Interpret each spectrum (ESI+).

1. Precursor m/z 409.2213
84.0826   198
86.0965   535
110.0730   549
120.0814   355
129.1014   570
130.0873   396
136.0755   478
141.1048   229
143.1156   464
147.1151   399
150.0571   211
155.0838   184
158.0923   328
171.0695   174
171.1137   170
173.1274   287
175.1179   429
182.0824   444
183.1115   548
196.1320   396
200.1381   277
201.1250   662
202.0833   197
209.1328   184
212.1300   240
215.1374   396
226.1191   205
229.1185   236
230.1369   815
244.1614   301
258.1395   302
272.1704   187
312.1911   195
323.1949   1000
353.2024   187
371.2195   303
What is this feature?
Small ions: 158.0923 C6H12N3O2+, 130.0873 C6H12NO2+, 120.0814 C8H10N+, 86.0965 C5H12N+. Commonly read as 120.0814 (phenylalanine immonium), 86.0965 (leucine or isoleucine immonium), though other structures fit. Formula: undetermined. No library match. tR 2.9 min.

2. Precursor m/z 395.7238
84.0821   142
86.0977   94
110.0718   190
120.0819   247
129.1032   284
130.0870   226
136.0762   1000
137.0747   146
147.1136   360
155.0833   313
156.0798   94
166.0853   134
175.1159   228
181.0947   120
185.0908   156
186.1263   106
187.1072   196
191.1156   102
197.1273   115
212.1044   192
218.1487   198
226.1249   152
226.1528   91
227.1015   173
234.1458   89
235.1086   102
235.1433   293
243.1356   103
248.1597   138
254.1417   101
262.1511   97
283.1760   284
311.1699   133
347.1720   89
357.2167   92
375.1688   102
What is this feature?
Small ions: 136.0762 C8H10NO+, 130.0870 C6H12NO2+, 129.1032 C6H13N2O+, 120.0819 C8H10N+. Commonly read as 136.0762 (tyrosine immonium), 120.0819 (phenylalanine immonium), though other structures fit. Formula: undetermined. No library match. tR 2.8 min.

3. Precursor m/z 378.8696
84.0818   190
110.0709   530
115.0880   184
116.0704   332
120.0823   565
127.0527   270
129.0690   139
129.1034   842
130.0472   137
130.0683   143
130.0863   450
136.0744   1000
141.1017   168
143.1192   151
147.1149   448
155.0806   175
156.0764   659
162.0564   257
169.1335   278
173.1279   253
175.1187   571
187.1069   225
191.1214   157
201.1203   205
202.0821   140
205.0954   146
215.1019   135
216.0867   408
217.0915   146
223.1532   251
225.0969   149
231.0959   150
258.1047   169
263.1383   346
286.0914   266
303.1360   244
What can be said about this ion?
Small ions: 156.0764 C6H10N3O2+, 129.1034 C6H13N2O+, 116.0704 C5H10NO2+, 110.0709 C5H8N3+, 84.0818 C5H10N+. Commonly read as 110.0709 (histidine immonium), 84.0818 (lysine or pipecolate immonium), though other structures fit. Formula: undetermined. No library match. tR 2.8 min.

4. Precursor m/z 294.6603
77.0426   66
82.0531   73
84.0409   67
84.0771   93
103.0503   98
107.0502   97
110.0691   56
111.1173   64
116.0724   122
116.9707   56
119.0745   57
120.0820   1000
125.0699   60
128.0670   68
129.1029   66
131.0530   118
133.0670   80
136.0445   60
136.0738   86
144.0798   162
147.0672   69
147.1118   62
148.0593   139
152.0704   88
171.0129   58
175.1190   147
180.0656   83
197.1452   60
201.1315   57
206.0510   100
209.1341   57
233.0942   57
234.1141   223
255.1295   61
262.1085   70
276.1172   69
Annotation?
Formula: undetermined. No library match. tR 1.2 min.

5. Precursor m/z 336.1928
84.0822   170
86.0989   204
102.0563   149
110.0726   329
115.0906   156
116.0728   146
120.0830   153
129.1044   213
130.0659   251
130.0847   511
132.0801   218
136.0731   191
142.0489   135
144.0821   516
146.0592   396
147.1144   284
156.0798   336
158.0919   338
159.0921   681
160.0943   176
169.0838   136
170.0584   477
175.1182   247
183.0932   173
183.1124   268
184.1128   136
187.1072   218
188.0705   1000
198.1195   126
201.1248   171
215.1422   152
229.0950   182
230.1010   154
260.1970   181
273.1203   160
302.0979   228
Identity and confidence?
Small ions: 159.0921 C10H11N2+, 130.0659 C9H8N+. Commonly read as 159.0921 (tryptophan immonium), 130.0659 (indole methylene), though other structures fit. Formula: undetermined. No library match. tR 2.5 min.

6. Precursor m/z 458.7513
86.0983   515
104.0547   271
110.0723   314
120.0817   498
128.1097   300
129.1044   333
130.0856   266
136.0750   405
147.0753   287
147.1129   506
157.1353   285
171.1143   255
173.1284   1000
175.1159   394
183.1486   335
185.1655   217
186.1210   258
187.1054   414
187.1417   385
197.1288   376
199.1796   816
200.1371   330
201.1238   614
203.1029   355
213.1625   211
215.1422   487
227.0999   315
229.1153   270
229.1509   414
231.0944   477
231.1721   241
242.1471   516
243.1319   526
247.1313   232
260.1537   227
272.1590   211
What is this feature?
Small ions: 147.1129 C6H15N2O2+, 120.0817 C8H10N+. Commonly read as 120.0817 (phenylalanine immonium), though other structures fit. Formula: undetermined. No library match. tR 3.1 min.

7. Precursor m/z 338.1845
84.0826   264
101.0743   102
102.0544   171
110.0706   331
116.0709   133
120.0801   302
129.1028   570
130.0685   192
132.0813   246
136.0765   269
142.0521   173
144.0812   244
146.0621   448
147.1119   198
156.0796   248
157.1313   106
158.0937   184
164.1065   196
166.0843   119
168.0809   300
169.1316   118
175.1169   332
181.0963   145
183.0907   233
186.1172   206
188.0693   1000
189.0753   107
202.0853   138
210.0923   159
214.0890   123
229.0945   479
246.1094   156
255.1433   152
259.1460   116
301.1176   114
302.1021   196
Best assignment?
Ion formula probably C20H24N3O2+. tR 2.4 min.

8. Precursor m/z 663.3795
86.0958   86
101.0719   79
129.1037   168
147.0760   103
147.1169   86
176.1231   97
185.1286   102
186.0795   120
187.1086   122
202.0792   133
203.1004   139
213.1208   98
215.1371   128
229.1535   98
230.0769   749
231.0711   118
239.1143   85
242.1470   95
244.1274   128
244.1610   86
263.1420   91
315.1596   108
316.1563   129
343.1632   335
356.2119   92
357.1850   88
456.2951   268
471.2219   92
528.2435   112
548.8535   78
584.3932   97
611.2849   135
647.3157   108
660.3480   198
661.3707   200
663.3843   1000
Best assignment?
Small ions: 147.1169 C11H15+, 147.0760 C5H11N2O3+, 101.0719 C4H9N2O+, 86.0958 C5H12N+. Formula: undetermined. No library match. tR 3.1 min.

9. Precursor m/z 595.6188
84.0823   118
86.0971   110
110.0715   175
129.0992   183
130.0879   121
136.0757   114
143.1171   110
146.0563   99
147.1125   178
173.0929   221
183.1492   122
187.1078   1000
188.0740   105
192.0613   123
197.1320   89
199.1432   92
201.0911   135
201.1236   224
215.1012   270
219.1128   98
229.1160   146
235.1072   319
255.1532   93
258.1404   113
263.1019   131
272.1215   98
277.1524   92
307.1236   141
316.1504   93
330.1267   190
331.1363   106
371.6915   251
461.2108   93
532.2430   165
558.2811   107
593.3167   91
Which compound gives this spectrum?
Small ions: 147.1125 C6H15N2O2+, 110.0715 C5H8N3+, 86.0971 C5H12N+. Commonly read as 110.0715 (histidine immonium), though other structures fit. Formula: undetermined. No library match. tR 3.2 min.

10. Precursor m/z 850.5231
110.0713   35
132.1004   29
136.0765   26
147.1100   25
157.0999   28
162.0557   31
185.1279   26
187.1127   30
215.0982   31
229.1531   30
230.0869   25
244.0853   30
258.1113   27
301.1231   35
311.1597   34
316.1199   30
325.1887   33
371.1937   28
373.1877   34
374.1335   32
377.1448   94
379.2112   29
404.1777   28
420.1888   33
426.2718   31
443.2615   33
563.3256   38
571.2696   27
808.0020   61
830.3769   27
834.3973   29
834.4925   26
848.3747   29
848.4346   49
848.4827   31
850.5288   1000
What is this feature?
Small ions: 136.0765 C8H10NO+, 110.0713 C5H8N3+. Commonly read as 136.0765 (tyrosine immonium), 110.0713 (histidine immonium), though other structures fit. Formula: undetermined. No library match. tR 3.2 min.

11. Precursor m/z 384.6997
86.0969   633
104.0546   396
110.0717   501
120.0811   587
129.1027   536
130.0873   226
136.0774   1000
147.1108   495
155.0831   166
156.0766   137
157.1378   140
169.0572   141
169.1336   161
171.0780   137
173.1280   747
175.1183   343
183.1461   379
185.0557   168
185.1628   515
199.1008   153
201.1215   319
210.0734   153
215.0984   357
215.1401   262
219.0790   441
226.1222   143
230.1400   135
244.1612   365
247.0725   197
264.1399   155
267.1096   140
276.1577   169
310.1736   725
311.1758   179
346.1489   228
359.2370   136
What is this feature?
Small ions: 156.0766 C6H10N3O2+, 130.0873 C6H12NO2+, 129.1027 C6H13N2O+, 120.0811 C8H10N+, 86.0969 C5H12N+. Commonly read as 120.0811 (phenylalanine immonium), 86.0969 (leucine or isoleucine immonium), though other structures fit. Formula: undetermined. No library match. tR 3.0 min.

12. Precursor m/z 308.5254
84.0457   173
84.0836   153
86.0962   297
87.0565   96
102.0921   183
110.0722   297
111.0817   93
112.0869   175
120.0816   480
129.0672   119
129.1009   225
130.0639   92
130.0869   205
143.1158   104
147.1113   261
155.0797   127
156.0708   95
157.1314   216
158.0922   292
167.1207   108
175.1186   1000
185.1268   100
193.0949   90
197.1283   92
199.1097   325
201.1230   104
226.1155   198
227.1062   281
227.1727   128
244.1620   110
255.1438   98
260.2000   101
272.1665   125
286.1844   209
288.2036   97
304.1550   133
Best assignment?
Small ions: 102.0921 C5H12NO+, 86.0962 C5H12N+. Commonly read as 86.0962 (leucine or isoleucine immonium), though other structures fit. Formula: undetermined. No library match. tR 2.7 min.

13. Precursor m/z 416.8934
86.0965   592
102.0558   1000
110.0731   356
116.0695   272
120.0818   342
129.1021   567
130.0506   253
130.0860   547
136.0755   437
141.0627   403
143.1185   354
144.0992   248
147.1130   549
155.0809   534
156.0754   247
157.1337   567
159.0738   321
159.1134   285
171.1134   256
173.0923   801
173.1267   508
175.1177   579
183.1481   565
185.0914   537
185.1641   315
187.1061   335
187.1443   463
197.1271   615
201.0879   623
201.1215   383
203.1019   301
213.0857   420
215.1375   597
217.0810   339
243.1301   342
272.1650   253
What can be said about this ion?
Small ions: 173.0923 C7H13N2O3+, 171.1134 C8H15N2O2+, 159.1134 C7H15N2O2+, 147.1130 C6H15N2O2+, 143.1185 C7H15N2O+, 130.0506 C5H8NO3+, 120.0818 C8H10N+, 102.0558 C4H8NO2+, 86.0965 C5H12N+. Commonly read as 120.0818 (phenylalanine immonium), 86.0965 (leucine or isoleucine immonium), though other structures fit. Formula: undetermined. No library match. tR 2.6 min.

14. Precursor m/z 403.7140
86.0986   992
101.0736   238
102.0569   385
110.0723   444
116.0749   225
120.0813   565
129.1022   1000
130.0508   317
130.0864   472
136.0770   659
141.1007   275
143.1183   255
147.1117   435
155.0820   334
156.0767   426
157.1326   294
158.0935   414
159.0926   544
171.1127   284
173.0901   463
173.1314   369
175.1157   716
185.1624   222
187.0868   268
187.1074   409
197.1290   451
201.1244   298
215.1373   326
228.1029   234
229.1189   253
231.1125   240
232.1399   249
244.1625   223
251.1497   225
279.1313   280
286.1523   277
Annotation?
Small ions: 159.0926 C10H11N2+, 156.0767 C6H10N3O2+, 155.0820 C7H11N2O2+, 143.1183 C7H15N2O+, 130.0508 C5H8NO3+, 120.0813 C8H10N+. Commonly read as 159.0926 (tryptophan immonium), 120.0813 (phenylalanine immonium), though other structures fit. Formula: undetermined. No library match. tR 3.0 min.

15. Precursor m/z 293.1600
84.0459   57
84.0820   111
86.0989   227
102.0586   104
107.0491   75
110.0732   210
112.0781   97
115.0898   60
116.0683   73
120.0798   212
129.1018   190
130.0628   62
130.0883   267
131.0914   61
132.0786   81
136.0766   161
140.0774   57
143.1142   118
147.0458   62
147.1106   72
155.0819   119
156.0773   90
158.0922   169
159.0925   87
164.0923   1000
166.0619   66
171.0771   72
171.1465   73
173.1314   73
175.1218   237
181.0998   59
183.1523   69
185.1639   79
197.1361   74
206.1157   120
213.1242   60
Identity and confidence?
Small ions: 159.0925 C10H11N2+, 158.0922 C6H12N3O2+, 155.0819 C7H11N2O2+, 136.0766 C8H10NO+. Commonly read as 136.0766 (tyrosine immonium), though other structures fit. Formula: undetermined. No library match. tR 2.5 min.

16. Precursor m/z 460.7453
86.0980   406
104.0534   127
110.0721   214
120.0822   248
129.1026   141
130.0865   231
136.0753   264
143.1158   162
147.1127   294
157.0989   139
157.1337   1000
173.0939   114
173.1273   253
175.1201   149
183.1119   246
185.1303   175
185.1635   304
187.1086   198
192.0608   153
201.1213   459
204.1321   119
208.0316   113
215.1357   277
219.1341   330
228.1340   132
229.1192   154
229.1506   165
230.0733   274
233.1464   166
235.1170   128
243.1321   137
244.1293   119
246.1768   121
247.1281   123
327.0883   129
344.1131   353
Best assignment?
Small ions: 147.1127 C6H15N2O2+, 129.1026 C6H13N2O+. Formula: undetermined. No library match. tR 3.2 min.

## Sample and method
Species: Mus musculus
MS platform: maXis 4G
Preparation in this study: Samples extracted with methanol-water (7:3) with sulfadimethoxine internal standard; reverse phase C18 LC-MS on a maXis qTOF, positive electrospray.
Treatment: vehicle
Material: caecum
Extract: methanol-water (7:3)
Project: Bile acids gavage experiment
Accession: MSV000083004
